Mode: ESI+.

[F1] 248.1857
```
* 81.071 10
* 84.961 19
* 85.065 36 [C5H9O+]
* 95.086 13 [C7H11+]
* 97.066 22
* 99.045 17 [C5H7O2+]
* 107.087 19
* 109.065 69 [C7H9O+]
* 113.097 10 [C7H13O+]
* 116.967 10
* 124.088 22
* 125.097 32
* 127.075 54 [C7H11O2+]
* 149.098 9
* 155.107 73 [C9H15O2+ loss of C3H11NO2]
* 167.107 100 [C10H15O2+ loss of C2H11NO2]
* 168.112 10
* 185.117 95 [C10H17O3+ loss of C2H9NO]
* 203.129 11
* 215.092 28
* 231.034 10
* 248.189 9
```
Likely formula C12H22O4 ([M+NH4]+, ion C12H26NO4+). (p = 0.79). Retention time: 0.8 min.

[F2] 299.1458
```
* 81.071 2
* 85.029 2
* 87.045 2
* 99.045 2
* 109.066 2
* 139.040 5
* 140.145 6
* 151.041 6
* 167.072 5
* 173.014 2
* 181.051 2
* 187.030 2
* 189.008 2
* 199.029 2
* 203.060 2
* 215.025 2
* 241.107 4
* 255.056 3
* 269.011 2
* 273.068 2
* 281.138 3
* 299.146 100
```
Best ion formula, uncertain: C13H24NaO6+. Possibly formed in the source. Retention time: 0.8 min.

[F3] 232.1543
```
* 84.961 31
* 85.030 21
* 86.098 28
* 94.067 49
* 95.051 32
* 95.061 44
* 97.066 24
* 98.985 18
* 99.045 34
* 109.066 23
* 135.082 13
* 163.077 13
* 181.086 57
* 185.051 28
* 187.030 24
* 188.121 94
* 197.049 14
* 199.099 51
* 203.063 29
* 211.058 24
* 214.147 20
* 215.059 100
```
The ion is C11H22NO4+. A better scan would help confirm this. Some main peaks are unassigned, so the spectrum may be mixed. Retention time: 0.8 min.

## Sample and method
Source: Homo sapiens
Instrument: Q Exactive
Study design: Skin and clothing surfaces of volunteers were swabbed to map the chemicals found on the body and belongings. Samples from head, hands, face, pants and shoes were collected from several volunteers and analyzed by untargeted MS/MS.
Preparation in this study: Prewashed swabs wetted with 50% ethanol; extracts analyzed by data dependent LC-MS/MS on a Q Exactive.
Extract: 50% ethanol swab
Material: skin and surface swab
Project: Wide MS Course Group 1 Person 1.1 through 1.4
